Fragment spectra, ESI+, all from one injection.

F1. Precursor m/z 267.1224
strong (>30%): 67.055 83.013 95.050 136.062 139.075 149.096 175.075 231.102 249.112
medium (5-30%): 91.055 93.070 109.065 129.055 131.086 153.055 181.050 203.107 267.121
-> By mass alone: 153.055 C8H9O3+, 149.096 C10H13O+, 131.086 C10H11+, 129.055 C6H9O3+, 109.065 C7H9O+, 95.050 C6H7O+, 93.070 C7H9+, 91.055 C7H7+, 83.013 C4H3O2+. Formula: undetermined. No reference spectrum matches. Eluted at 2.4 min.

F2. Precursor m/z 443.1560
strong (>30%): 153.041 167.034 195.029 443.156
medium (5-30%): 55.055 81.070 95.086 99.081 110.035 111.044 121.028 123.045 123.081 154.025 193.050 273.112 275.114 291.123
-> By mass alone: 123.081 C8H11O+, 123.045 C7H7O2+, 111.044 C6H7O2+, 110.035 C4H4N3O+, 99.081 C6H11O+, 95.086 C7H11+, 81.070 C6H9+. Formula: undetermined. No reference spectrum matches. Eluted at 2.5 min.

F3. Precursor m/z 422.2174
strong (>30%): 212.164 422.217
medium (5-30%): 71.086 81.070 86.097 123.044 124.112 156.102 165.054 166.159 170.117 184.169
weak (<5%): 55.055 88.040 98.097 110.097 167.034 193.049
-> By mass alone: 170.117 C9H16NO2+, 156.102 C8H14NO2+, 124.112 C8H14N+, 123.044 C7H7O2+, 86.097 C5H12N+, 81.070 C6H9+. Formula: undetermined. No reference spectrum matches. Eluted at 2.5 min.

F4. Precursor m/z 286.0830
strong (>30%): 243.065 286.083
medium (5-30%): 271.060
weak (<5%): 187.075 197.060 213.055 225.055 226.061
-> Formula: undetermined. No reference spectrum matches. Eluted at 2.5 min.

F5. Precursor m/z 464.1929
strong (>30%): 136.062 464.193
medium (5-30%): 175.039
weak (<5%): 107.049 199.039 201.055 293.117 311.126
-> By mass alone: 136.062 C5H6N5+. Formula: undetermined. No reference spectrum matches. Eluted at 2.6 min.

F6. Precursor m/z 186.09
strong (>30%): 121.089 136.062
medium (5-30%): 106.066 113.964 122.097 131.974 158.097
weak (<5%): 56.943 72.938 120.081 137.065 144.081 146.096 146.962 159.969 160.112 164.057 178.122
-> By mass alone: 158.097 C11H12N+, 122.097 C8H12N+, 106.066 C7H8N+. Formula: undetermined. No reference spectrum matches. Eluted at 2.6 min.

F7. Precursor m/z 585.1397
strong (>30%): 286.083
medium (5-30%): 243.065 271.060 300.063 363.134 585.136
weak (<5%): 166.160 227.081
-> Formula: undetermined. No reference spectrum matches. Eluted at 2.6 min.

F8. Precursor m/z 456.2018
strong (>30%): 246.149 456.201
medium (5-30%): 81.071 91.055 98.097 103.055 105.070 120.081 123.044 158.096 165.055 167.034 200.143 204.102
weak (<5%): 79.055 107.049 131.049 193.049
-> By mass alone: 123.044 C7H7O2+, 120.081 C8H10N+, 105.070 C8H9+, 103.055 C8H7+, 98.097 C6H12N+, 91.055 C7H7+, 81.071 C6H9+. Formula: undetermined. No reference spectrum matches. Eluted at 2.6 min.

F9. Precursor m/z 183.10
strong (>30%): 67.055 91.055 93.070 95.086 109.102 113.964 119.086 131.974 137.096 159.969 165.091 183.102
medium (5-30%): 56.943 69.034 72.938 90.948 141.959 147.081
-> By mass alone: 137.096 C9H13O+, 119.086 C9H11+, 109.102 C8H13+. Formula: undetermined. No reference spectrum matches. Eluted at 2.6 min.

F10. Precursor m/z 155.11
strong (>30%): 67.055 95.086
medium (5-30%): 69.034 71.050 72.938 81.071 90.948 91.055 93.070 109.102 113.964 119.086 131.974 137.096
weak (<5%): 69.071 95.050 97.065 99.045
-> Formula: undetermined. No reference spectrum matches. Eluted at 2.6 min.

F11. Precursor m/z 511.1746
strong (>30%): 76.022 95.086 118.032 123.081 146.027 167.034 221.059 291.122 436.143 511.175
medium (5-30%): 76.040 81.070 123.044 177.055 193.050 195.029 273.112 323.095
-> By mass alone: 123.081 C8H11O+, 123.044 C7H7O2+, 95.086 C7H11+, 81.070 C6H9+. Formula: undetermined. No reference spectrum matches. Eluted at 2.6 min.

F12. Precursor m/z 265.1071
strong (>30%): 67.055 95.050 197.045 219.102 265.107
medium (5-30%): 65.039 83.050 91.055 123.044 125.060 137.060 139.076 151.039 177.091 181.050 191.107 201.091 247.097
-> By mass alone: 151.039 C8H7O3+, 139.076 C8H11O2+, 125.060 C7H9O2+, 123.044 C7H7O2+, 95.050 C6H7O+, 91.055 C7H7+, 83.050 C5H7O+. Formula: undetermined. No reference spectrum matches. Eluted at 2.6 min.

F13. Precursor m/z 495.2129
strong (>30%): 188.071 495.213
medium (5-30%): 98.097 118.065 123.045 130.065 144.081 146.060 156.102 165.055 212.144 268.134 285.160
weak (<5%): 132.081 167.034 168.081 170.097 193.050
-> By mass alone: 170.097 C12H12N+, 144.081 C10H10N+, 132.081 C9H10N+, 130.065 C9H8N+, 123.045 C7H7O2+, 118.065 C8H8N+, 98.097 C6H12N+. Formula: undetermined. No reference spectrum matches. Eluted at 2.6 min.

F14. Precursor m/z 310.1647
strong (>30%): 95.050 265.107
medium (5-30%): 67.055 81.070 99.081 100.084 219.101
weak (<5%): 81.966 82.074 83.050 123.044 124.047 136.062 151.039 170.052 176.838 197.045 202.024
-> By mass alone: 99.081 C6H11O+, 95.050 C6H7O+, 81.070 C6H9+. Formula: undetermined. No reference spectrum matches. Eluted at 2.6 min.

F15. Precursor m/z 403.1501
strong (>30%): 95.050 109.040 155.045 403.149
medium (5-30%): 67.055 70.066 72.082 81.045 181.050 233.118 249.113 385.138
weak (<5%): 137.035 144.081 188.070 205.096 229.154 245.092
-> By mass alone: 155.045 C6H7N2O3+, 109.040 C5H5N2O+, 95.050 C6H7O+. Formula: undetermined. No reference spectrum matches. Eluted at 2.6 min.

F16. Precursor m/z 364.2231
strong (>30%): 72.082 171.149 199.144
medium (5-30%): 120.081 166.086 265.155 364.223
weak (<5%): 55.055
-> By mass alone: 171.149 C9H19N2O+, 120.081 C8H10N+. Formula: undetermined. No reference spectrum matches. Eluted at 2.7 min.

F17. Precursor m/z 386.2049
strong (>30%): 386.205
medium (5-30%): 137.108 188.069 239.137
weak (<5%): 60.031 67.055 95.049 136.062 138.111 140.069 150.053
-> By mass alone: 137.108 C8H13N2+, 136.062 C5H6N5+, 95.049 C6H7O+. Formula: undetermined. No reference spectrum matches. Eluted at 2.7 min.

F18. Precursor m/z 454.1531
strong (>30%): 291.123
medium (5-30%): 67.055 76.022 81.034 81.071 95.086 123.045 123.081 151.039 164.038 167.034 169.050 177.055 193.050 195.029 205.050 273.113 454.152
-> By mass alone: 169.050 C8H9O4+, 123.081 C8H11O+, 123.045 C7H7O2+, 95.086 C7H11+, 81.071 C6H9+, 81.034 C5H5O+. Formula: undetermined. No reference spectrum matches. Eluted at 2.7 min.

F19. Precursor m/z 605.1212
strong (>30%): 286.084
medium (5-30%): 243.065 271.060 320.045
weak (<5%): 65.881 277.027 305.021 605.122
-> Formula: undetermined. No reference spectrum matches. Eluted at 2.7 min.

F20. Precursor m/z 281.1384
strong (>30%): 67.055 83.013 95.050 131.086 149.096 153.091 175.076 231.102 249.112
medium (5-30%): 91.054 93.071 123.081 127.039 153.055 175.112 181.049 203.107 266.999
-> By mass alone: 153.055 C8H9O3+, 149.096 C10H13O+, 131.086 C10H11+, 127.039 C6H7O3+, 123.081 C8H11O+, 95.050 C6H7O+, 93.071 C7H9+, 91.054 C7H7+, 83.013 C4H3O2+. Formula: undetermined. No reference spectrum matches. Eluted at 2.8 min.

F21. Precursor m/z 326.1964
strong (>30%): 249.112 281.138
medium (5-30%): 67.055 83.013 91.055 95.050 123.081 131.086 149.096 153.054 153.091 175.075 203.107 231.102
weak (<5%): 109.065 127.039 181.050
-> By mass alone: 149.096 C10H13O+, 131.086 C10H11+, 123.081 C8H11O+, 95.050 C6H7O+, 91.055 C7H7+, 83.013 C4H3O2+. Formula: undetermined. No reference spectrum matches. Eluted at 2.8 min.

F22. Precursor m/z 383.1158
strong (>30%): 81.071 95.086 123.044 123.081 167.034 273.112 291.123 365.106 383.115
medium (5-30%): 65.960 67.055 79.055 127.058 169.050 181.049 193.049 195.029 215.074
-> By mass alone: 169.050 C8H9O4+, 123.081 C8H11O+, 123.044 C7H7O2+, 95.086 C7H11+. Formula: undetermined. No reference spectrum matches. Eluted at 2.8 min.

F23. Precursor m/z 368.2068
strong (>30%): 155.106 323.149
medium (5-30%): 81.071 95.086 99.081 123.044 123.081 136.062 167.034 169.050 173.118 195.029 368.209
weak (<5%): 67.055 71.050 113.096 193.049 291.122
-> By mass alone: 173.118 C9H17O3+, 169.050 C8H9O4+, 167.034 C8H7O4+, 136.062 C5H6N5+, 123.081 C8H11O+, 123.044 C7H7O2+, 99.081 C6H11O+, 95.086 C7H11+. Formula: undetermined. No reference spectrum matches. Eluted at 2.8 min.

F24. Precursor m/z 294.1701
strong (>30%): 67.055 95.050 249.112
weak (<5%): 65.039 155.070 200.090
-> By mass alone: 95.050 C6H7O+. Formula: undetermined. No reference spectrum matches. Eluted at 2.9 min.

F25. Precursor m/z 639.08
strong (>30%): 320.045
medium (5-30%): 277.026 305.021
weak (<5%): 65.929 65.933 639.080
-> Possibly a dimer of the ion at 320.045. Formula: undetermined. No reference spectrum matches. Eluted at 2.9 min.

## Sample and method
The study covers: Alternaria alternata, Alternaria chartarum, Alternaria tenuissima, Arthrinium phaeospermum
Instrument: Q Exactive Plus
Preparation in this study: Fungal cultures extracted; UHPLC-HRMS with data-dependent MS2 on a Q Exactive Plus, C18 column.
Method: UHPLC-HRMS ddMS2 C18 Q Exactive Plus
Data set: environmental fungi dataset 01
MassIVE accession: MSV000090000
